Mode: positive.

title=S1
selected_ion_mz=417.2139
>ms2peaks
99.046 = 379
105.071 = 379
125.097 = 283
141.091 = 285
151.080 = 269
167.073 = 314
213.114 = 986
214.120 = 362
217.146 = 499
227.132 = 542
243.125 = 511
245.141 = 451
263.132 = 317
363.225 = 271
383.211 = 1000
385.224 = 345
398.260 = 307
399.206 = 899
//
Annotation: Best ion formula, uncertain: C20H33O9+. This spectrum alone may not be enough to confirm it. Retention 3.9 min.

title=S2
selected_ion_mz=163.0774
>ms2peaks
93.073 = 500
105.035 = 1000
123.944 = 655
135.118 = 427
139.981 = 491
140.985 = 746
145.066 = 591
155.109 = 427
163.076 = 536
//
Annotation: Best ion formula, uncertain: C10H11O2+. Possibly formed in the source. Retention 3.9 min.

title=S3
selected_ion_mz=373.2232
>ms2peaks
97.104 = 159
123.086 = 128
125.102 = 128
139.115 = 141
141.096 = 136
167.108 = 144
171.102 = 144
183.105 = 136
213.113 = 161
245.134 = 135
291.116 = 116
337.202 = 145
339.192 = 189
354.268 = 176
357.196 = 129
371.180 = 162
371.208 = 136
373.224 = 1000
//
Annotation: Best ion formula, uncertain: C19H33O7+. This ion alone may not settle the call. Retention 3.9 min.

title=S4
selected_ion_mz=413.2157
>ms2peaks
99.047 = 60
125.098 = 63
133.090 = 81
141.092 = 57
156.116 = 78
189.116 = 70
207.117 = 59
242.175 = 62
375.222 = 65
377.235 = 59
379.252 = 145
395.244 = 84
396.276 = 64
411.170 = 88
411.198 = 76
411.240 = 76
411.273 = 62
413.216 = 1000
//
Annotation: The ion is C19H34NaO8+. This ion alone may not settle the call. Retention 3.9 min.

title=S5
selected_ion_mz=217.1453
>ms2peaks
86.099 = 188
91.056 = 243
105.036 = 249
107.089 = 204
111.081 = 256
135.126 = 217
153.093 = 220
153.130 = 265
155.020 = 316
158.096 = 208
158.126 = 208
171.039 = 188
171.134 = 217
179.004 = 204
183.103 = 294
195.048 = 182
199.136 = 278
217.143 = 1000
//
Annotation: Best ion formula, uncertain: C11H21O4+. This scan alone may not settle the call. Much of the strong signal is not assigned to this ion. Retention 3.9 min.

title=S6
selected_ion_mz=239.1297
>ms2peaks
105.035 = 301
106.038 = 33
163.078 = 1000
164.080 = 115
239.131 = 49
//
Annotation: C13H19O4+; most likely C13H18O4 as [M+H]+. No structure assigned. Class: Benzene and substituted derivatives. This scan alone may not settle the call. Retention 4.0 min.
Chance of each structure for C13H18O4 [M+H]+: 1-(2-hydroxypropoxy)propan-2-yl benzoate, CC(O)COCC(C)OC(=O)c1ccccc1: 17% | 1-(1-hydroxypropan-2-yloxy)propan-2-yl benzoate, CC(CO)OCC(C)OC(=O)c1ccccc1: 8% | 2-(2-hydroxypropoxy)propyl benzoate, CC(O)COC(C)COC(=O)c1ccccc1: 8% | 3-(3-hydroxypropoxy)propyl benzoate, O=C(OCCCOCCCO)c1ccccc1: 5% | 2-(1-hydroxypropan-2-yloxy)propyl benzoate, CC(CO)OC(C)COC(=O)c1ccccc1: 4% | something else: 58%

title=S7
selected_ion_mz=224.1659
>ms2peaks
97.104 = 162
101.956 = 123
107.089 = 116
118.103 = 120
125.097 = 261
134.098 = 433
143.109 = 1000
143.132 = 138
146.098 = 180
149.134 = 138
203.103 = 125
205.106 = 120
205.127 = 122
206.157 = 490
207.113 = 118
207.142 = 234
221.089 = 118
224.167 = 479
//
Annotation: Assigned ions: 206.157 C13H20NO+, 143.109 C8H15O2+, 134.098 C9H12N+, 125.097 C8H13O+. Best ion formula, uncertain: C13H22NO2+. Retention 4.0 min.

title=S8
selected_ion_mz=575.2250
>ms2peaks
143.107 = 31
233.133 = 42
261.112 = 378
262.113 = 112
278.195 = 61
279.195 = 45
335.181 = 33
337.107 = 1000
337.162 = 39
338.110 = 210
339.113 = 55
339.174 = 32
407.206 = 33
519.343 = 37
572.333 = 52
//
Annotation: Best ion formula, uncertain: C31H36NaO9+. Retention 4.0 min.

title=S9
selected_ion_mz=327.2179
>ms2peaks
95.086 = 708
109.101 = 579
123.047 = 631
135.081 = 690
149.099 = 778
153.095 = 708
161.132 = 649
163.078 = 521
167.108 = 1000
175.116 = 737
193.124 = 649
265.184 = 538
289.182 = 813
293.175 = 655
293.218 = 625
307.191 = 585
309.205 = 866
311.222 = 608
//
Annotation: Best ion formula, uncertain: C18H31O5+. Retention 4.0 min.

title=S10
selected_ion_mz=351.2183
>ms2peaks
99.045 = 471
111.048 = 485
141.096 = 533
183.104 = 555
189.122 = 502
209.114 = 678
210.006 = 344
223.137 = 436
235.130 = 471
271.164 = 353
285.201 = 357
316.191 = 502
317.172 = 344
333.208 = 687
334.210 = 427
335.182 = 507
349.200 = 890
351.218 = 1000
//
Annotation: Best ion formula, uncertain: C18H32NaO5+. This ion alone may not settle the call. Retention 4.0 min.

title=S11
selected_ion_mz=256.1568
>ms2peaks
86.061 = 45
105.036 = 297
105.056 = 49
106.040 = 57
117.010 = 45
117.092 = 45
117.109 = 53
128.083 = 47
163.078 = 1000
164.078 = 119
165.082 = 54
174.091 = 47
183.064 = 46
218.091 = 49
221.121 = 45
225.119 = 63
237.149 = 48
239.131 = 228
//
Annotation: Main product ions: 239.131 C13H19O4+, 221.121 C13H17O3+, 174.091 C11H12NO+, 163.078 C10H11O2+, 105.056 C4H9O3+, 105.036 C7H5O+. Best ion formula, uncertain: C13H22NO4+. Retention 4.0 min.

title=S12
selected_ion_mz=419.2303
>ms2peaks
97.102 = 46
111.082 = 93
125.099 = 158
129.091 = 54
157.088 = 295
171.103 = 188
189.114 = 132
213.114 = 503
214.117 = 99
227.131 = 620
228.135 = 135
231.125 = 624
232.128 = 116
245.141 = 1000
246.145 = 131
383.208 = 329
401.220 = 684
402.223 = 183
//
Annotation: Fragment formulas: 401.220 C20H33O8+, 245.141 C12H21O5+, 231.125 C11H19O5+, 227.131 C12H19O4+. Best ion formula, uncertain: C20H35O9+. Retention 4.1 min.

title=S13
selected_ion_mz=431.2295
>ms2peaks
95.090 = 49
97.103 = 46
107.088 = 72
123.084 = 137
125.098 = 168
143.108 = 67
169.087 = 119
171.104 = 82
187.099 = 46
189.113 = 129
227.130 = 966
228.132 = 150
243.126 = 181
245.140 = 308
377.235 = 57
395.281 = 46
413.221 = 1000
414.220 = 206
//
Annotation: Fragment formulas: 413.221 C21H33O8+, 245.140 C12H21O5+, 243.126 C12H19O5+, 227.130 C12H19O4+, 189.113 C9H17O4+, 125.098 C8H13O+. C21H35O9+; most likely C21H34O9 as [M+H]+. No structure assigned. Retention 4.1 min.

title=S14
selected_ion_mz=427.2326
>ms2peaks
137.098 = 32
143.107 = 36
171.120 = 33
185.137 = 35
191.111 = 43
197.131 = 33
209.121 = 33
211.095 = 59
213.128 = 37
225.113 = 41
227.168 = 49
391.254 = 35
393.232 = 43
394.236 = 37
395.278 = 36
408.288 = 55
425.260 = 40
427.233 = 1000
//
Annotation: The ion is C20H36NaO8+. This ion alone may not settle the call. Retention 4.2 min.

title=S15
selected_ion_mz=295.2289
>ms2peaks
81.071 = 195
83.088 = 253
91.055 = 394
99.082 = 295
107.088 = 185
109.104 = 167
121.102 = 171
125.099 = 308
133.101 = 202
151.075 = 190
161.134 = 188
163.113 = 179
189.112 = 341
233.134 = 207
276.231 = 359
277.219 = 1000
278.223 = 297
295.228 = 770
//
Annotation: The ion is C18H31O3+. Retention 4.2 min.

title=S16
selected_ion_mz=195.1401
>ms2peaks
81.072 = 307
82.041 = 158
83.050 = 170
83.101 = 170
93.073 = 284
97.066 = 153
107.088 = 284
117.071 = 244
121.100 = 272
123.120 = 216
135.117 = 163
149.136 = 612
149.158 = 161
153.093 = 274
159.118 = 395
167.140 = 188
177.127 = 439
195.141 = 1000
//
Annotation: Main product ions: 177.127 C12H17O+, 159.118 C12H15+, 153.093 C9H13O2+, 117.071 C9H9+, 83.050 C5H7O+, 81.072 C6H9+. The ion is C12H19O2+. Retention 4.2 min.

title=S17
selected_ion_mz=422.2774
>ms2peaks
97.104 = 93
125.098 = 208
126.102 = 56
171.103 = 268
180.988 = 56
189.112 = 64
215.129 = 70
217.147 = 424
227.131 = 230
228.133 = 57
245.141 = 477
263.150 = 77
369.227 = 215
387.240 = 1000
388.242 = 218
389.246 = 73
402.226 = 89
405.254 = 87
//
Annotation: Assigned ions: 387.240 C20H35O7+, 245.141 C12H21O5+, 217.147 C11H21O4+, 171.103 C9H15O3+. Best ion formula, uncertain: C20H40NO8+. Retention 4.2 min.

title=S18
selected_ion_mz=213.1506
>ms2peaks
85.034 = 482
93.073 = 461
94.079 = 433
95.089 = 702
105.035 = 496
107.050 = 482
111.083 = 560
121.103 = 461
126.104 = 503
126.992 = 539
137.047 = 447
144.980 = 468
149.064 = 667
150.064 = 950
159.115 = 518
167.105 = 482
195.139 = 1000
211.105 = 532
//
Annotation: Assigned ions: 195.139 C12H19O2+, 111.083 C7H11O+, 105.035 C7H5O+. Best ion formula, uncertain: C12H21O3+. Much of the strong signal is not assigned to this ion. Retention 4.2 min.

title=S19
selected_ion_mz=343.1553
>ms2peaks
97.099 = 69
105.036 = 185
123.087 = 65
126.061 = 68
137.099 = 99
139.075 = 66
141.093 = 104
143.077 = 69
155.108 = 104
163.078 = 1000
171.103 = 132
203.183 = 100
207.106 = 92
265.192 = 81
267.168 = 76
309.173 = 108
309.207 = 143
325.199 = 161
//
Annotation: Assigned ions: 171.103 C9H15O3+, 163.078 C10H11O2+, 141.093 C8H13O2+, 105.036 C7H5O+. [M+H]+ of C20H22O5; best candidate, uncertain: Di(propylene glycol) dibenzoate, CC(COCC(C)OC(=O)c1ccccc1)OC(=O)c1ccccc1. Retention 4.2 min.
Chance of each structure for C20H22O5 [M+H]+: Di(propylene glycol) dibenzoate, CC(COCC(C)OC(=O)c1ccccc1)OC(=O)c1ccccc1: 54% | 2-(2-benzoyloxypropoxy)propyl benzoate, CC(COC(=O)c1ccccc1)OCC(C)OC(=O)c1ccccc1: 10% | 3-(3-benzoyloxypropoxy)propyl benzoate, O=C(OCCCOCCCOC(=O)c1ccccc1)c1ccccc1: 7% | something else: 29%

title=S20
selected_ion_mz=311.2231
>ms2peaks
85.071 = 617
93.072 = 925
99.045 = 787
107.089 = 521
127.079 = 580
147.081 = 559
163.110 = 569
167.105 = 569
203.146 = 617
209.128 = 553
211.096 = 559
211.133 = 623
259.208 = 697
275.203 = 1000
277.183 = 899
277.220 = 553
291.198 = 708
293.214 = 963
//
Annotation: Fragments: 293.214 C18H29O3+, 277.183 C17H25O3+, 275.203 C18H27O2+, 93.072 C7H9+. The ion is C18H31O4+. Much of the strong signal is not assigned to this ion. Retention 4.3 min.

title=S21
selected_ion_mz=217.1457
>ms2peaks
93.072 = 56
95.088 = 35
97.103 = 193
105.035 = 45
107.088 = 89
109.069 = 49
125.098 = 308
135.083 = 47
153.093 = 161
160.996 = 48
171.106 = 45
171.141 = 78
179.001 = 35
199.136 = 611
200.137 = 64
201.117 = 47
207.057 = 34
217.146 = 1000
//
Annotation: Fragment formulas: 199.136 C11H19O3+, 153.093 C9H13O2+, 125.098 C8H13O+, 97.103 C7H13+. C11H21O4+; most likely C11H20O4 as [M+H]+. No structure assigned. Retention 4.3 min.
Chance of each structure for C11H20O4 [M+H]+: azelaic acid monoethyl ester, CCOC(=O)CCCCCCCC(=O)O: 13% | something else: 87%

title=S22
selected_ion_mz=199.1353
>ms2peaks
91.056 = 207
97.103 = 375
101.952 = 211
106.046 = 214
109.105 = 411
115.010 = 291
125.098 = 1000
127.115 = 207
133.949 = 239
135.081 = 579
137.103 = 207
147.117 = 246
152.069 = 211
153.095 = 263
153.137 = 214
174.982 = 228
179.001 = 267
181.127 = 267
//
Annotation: Best ion formula, uncertain: C11H19O3+. Much of the strong signal is not assigned to this ion. Retention 4.3 min.

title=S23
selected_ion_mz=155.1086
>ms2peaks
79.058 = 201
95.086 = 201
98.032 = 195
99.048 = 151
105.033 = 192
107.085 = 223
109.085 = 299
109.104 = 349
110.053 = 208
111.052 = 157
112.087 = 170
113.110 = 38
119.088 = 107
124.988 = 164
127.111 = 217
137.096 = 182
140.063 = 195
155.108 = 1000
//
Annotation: Assigned ions: 107.085 C8H11+, 95.086 C7H11+. Best ion formula, uncertain: C9H15O2+. Retention 4.3 min.

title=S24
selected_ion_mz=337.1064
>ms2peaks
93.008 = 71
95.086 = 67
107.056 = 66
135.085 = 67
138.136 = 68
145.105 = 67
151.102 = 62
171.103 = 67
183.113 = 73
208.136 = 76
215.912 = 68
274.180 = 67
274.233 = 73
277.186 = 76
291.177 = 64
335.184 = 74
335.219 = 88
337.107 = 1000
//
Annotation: The ion is C18H18NaO5+. This ion alone may not settle the call. Retention 4.3 min.

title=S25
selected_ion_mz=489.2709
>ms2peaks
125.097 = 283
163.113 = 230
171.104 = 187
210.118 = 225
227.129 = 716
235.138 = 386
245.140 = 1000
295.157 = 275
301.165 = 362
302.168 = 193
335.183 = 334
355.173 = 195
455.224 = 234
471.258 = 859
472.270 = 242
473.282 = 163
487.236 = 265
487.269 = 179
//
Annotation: Best ion formula, uncertain: C24H41O10+. This scan alone may not settle the call. Retention 4.3 min.

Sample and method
Sample origin: Homo sapiens
Acquired on: maXis
Study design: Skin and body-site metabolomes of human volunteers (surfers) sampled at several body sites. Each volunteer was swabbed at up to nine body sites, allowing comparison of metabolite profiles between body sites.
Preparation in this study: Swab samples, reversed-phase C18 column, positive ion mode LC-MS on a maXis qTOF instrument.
Sample: material: swab, nose; method: C18 column, positive mode, maXis
Study: Surferbiome Morocco
Repository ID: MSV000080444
